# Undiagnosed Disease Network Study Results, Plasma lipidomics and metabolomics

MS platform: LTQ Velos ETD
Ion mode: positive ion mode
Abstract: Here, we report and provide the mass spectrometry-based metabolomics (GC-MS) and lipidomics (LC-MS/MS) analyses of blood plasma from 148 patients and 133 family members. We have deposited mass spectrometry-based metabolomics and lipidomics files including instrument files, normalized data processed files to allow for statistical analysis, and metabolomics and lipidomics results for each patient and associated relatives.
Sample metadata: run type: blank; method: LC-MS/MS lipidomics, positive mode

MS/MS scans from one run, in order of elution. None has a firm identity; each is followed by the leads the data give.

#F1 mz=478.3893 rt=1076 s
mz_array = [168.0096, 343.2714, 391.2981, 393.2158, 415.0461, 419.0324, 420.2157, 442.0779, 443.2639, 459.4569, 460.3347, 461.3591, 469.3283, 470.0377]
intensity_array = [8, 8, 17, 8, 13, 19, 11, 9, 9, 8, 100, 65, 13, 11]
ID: Tentative composition C29H52NO4+. Much of the strong signal is not assigned to this ion.

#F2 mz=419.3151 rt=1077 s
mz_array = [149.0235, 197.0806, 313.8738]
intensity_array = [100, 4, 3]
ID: Tentative composition C26H43O4+. Likely class: Benzene and substituted derivatives.
Possible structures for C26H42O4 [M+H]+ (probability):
- 26% Diisononyl phthalate, CC(C)CCCCCCOC(=O)c1ccccc1C(=O)OCCCCCCC(C)C
- 74% something else
Peak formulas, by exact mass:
- 149.0235 = C8H5O3+

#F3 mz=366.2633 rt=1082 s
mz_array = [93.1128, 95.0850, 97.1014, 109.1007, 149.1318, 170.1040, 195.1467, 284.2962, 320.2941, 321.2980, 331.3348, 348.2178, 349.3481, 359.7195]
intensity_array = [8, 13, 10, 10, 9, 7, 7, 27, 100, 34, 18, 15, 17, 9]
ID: By mass alone: 109.1007 C8H13+, 97.1014 C7H13+, 95.0850 C7H11+. Formula: undetermined. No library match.

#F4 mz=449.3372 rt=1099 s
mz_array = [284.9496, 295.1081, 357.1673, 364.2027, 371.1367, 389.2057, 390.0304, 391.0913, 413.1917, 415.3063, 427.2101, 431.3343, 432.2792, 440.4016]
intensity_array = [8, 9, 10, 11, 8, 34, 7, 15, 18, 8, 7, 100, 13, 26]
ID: Tentative composition C26H45N2O4+. Much of the strong signal is not assigned to this ion.

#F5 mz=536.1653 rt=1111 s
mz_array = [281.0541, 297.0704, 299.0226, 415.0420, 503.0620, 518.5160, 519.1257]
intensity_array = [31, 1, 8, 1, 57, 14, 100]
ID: Likely siloxane background ion. A better scan would help confirm this.

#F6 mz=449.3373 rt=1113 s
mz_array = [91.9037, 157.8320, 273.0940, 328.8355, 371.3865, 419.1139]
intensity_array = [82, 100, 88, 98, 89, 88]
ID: Tentative composition C26H45N2O4+. A better scan would help confirm this.

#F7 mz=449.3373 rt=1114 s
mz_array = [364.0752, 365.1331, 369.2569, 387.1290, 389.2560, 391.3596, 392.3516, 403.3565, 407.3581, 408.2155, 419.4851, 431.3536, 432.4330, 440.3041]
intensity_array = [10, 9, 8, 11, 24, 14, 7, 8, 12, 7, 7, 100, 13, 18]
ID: Tentative composition C26H45N2O4+. A better scan would help confirm this. Much of the strong signal is not assigned to this ion.

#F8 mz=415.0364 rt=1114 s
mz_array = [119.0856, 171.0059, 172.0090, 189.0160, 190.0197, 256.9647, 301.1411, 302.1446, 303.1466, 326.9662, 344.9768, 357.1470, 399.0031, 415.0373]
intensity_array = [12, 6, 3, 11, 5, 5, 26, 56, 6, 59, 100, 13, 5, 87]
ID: Likely inorganic or metal-containing ion.

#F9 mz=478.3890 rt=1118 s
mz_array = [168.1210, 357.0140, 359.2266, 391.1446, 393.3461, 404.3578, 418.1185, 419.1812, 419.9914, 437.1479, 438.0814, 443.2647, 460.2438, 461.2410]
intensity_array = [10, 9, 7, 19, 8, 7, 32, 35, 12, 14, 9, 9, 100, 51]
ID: Tentative composition C29H52NO4+. Much of the strong signal is not assigned to this ion.

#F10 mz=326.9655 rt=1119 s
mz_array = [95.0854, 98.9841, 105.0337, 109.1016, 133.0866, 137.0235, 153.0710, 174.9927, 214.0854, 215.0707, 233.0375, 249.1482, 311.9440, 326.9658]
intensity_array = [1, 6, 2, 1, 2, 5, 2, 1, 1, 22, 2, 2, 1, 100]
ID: By mass alone: 109.1016 C8H13+, 95.0854 C7H11+. Formula: undetermined. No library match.

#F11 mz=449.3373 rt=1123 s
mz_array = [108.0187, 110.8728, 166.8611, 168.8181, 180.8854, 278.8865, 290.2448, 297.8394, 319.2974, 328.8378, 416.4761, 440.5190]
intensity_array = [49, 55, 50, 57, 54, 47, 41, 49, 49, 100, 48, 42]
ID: Tentative composition C26H45N2O4+. A better scan would help confirm this.

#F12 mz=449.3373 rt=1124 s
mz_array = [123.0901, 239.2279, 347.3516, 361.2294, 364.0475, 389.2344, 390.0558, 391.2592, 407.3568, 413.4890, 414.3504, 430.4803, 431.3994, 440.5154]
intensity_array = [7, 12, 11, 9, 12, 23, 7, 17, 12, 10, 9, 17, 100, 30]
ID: Tentative composition C26H45N2O4+. A better scan would help confirm this. Much of the strong signal is not assigned to this ion.

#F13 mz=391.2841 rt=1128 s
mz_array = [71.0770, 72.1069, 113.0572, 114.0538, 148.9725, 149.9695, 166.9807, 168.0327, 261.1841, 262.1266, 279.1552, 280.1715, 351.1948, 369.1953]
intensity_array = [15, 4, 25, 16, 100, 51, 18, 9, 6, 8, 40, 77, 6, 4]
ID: Tentative composition C24H39O4+. A better scan would help confirm this. Much of the strong signal is not assigned to this ion.

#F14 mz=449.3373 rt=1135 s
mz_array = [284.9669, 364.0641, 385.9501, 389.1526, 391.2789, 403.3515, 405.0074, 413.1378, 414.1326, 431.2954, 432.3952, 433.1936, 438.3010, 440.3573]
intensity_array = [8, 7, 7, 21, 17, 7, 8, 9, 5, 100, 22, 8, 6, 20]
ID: Tentative composition C26H45N2O4+. A better scan would help confirm this. Much of the strong signal is not assigned to this ion.

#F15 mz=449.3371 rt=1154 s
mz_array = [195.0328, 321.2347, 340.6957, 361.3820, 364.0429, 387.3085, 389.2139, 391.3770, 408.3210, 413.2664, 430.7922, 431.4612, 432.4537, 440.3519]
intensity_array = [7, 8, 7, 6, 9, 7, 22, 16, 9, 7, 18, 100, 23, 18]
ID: Tentative composition C26H45N2O4+. A better scan would help confirm this. Much of the strong signal is not assigned to this ion.

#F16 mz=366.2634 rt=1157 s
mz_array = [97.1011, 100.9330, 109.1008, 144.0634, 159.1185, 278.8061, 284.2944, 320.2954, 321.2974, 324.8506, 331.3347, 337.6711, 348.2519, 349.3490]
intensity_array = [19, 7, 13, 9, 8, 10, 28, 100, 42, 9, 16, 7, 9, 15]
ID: By mass alone: 109.1008 C8H13+, 97.1011 C7H13+. Formula: undetermined. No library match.

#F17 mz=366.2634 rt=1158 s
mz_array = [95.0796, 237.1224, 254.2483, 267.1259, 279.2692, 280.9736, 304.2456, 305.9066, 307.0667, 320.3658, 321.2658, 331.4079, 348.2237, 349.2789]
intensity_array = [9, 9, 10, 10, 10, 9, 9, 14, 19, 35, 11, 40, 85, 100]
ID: Tentative composition C21H36NO4+. Much of the strong signal is not assigned to this ion.

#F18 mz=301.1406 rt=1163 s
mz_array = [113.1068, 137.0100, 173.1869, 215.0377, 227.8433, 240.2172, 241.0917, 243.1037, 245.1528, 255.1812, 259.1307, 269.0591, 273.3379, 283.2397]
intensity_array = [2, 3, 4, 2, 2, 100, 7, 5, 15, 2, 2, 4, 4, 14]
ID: Composition C16H22NaO4+; not identified further. This ion alone may not settle the call. Much of the strong signal is not assigned to this ion.

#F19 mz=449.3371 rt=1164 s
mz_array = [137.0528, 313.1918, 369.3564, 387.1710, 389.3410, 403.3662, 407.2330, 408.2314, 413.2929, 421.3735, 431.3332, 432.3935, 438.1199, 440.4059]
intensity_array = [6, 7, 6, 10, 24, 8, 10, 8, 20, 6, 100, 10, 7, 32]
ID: Tentative composition C26H45N2O4+.

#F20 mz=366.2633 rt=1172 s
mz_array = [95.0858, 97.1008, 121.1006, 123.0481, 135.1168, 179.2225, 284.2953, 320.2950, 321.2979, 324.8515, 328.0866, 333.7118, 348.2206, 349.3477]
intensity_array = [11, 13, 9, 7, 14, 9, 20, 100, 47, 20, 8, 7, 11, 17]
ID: By mass alone: 135.1168 C10H15+, 121.1006 C9H13+, 97.1008 C7H13+, 95.0858 C7H11+. Formula: undetermined. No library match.

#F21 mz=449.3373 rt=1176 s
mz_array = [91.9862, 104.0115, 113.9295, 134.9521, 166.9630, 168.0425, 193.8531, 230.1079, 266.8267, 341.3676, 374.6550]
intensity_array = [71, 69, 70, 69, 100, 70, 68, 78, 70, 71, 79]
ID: Tentative composition C26H45N2O4+. A better scan would help confirm this.

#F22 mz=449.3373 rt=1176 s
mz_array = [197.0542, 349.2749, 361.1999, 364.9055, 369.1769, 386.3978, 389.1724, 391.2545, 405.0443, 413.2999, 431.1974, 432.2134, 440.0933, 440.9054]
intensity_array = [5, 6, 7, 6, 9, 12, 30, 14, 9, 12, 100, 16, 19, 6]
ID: Tentative composition C26H45N2O4+. A better scan would help confirm this. Much of the strong signal is not assigned to this ion.

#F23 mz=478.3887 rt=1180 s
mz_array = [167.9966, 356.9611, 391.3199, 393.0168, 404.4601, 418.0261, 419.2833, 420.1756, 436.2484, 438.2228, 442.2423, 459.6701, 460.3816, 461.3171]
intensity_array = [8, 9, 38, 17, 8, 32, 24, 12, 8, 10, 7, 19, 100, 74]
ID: Tentative composition C29H52NO4+. Much of the strong signal is not assigned to this ion.

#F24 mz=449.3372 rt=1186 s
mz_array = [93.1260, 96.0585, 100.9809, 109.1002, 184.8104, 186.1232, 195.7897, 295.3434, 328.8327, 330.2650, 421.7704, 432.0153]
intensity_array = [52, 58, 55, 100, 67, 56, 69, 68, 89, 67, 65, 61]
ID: Tentative composition C26H45N2O4+. A better scan would help confirm this.

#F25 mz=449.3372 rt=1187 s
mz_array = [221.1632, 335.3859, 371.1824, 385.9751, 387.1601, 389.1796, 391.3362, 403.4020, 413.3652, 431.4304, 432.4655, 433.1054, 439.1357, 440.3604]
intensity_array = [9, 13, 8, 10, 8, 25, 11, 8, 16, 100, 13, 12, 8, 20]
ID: Tentative composition C26H45N2O4+. A better scan would help confirm this. Much of the strong signal is not assigned to this ion.

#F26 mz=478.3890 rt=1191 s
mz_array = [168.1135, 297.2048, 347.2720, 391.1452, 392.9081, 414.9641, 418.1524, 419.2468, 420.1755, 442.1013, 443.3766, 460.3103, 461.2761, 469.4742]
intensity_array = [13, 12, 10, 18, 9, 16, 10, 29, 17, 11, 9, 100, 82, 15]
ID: Tentative composition C29H52NO4+. Much of the strong signal is not assigned to this ion.

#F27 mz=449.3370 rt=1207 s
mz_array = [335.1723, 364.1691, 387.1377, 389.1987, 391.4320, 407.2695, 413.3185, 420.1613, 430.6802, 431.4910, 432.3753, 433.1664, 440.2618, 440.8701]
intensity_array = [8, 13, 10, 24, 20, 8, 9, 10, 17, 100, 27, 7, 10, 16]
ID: Tentative composition C26H45N2O4+. A better scan would help confirm this. Much of the strong signal is not assigned to this ion.

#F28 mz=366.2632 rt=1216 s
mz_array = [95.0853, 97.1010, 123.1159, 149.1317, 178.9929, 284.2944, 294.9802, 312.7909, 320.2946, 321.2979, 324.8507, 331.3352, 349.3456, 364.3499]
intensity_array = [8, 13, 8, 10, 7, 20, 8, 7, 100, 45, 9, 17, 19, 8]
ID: By mass alone: 97.1010 C7H13+, 95.0853 C7H11+. Formula: undetermined. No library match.

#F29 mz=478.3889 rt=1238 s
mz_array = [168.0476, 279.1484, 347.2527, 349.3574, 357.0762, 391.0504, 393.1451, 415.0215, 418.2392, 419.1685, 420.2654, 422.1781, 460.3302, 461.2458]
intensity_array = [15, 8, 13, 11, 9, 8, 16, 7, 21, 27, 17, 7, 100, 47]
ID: Tentative composition C29H52NO4+. A better scan would help confirm this. Much of the strong signal is not assigned to this ion.
